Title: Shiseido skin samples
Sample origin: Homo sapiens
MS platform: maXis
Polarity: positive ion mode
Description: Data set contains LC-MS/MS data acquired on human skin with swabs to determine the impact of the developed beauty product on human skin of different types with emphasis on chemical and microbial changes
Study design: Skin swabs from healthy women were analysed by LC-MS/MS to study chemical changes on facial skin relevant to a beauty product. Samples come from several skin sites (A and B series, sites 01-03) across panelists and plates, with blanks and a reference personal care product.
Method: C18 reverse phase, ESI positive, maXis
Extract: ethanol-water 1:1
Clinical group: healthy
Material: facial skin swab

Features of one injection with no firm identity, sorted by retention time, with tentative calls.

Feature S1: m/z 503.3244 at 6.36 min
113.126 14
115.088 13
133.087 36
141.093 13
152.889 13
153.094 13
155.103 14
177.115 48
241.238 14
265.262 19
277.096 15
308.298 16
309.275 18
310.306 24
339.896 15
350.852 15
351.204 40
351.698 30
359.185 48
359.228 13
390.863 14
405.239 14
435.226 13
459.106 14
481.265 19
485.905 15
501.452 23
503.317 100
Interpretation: By mass alone: 115.088 C5H11N2O+.

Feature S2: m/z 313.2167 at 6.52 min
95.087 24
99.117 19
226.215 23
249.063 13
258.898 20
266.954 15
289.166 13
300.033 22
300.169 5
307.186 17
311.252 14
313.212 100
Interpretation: By mass alone: 99.117 C7H15+, 95.087 C7H11+.

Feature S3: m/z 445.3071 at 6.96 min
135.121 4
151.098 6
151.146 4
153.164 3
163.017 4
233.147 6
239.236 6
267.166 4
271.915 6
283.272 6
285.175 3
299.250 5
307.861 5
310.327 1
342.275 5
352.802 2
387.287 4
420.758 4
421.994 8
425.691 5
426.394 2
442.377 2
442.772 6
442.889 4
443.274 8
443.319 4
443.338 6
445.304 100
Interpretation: Mass differences fit C6H10O4 to 299.250. By mass alone: 153.164 C11H21+.

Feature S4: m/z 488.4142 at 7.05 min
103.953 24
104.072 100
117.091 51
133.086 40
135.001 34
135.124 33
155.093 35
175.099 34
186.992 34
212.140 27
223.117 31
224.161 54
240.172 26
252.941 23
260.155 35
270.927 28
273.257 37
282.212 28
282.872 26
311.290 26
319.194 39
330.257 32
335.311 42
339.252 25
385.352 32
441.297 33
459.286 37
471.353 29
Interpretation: By mass alone: 104.072 C4H10NO2+.

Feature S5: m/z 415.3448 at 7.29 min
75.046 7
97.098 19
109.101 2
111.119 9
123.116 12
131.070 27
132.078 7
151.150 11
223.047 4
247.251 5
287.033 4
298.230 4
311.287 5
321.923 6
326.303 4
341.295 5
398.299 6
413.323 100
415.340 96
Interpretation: By mass alone: 151.150 C11H19+, 111.119 C8H15+, 75.046 C3H7O2+. Tentative formulas, best first: C24H47O5+, score 0.33.

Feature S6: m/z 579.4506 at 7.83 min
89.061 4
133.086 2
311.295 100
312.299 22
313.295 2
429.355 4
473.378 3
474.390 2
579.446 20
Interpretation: Main product ions: 429.355 C25H49O5+, 311.295 C20H39O2+. Best ion formula, uncertain: C31H63O9+. Confidence 0.60.
Ranked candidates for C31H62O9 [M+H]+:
- CCCCCCCCCCCCCCCCCC(=O)OCCOCC(COCCOCCOCCO)OCCO (in silico), p=0.10
- none of these, p=0.90

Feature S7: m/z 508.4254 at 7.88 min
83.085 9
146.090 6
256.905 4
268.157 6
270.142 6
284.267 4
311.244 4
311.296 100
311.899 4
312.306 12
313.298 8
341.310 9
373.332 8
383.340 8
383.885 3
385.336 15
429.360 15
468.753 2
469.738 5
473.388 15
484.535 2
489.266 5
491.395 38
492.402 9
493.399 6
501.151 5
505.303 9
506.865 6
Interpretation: Mass differences fit NH3 to 491.395, H2O + NH3 to 473.388. By mass alone: 83.085 C6H11+.

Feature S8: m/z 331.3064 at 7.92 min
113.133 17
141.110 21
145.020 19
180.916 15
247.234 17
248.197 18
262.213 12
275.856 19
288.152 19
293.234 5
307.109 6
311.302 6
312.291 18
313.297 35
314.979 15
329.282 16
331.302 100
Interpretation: Mass differences fit H2O to 313.297, HF to 311.302. By mass alone: 113.133 C8H17+.

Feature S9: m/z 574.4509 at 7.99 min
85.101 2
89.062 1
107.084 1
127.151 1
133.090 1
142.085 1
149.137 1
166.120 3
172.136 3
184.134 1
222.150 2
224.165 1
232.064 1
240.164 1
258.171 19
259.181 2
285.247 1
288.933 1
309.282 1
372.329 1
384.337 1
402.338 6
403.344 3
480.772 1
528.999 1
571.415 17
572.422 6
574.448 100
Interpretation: By mass alone: 85.101 C6H13+.

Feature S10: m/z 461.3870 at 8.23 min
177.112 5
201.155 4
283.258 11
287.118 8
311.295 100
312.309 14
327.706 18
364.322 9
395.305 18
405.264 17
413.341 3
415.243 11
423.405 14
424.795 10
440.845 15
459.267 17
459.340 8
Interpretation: Best ion formula, uncertain: C26H53O6+. Some main peaks are unassigned, so the spectrum may be mixed.

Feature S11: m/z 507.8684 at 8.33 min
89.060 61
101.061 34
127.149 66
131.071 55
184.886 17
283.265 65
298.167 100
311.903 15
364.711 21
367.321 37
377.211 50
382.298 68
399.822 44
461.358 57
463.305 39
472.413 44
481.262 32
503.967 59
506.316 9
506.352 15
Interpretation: By mass alone: 127.149 C9H19+, 89.060 C4H9O2+.

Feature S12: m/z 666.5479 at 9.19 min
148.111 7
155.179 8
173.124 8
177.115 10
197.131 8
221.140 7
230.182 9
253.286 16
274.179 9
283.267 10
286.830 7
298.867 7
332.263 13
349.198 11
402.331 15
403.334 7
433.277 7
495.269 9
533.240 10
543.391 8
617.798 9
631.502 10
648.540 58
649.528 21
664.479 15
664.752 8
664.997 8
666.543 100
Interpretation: Mass differences fit H2O to 648.540. By mass alone: 155.179 C11H23+.

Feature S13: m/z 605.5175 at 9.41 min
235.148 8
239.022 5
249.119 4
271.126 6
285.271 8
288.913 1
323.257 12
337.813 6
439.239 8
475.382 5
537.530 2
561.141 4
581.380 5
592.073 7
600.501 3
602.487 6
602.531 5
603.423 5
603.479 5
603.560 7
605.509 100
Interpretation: Best ion formula, uncertain: C36H70NaO5+. Another ion of the same compound would help confirm this.

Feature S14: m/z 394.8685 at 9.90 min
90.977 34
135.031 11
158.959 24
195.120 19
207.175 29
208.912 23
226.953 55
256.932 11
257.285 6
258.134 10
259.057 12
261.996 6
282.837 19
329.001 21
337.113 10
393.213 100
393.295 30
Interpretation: Likely inorganic or metal-containing ion. A better scan would help confirm this. Confidence 0.74.

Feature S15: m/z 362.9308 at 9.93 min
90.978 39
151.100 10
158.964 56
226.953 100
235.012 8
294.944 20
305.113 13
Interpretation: Reads as salt cluster ion (C2H9O10SNa6+). Confidence 0.97.
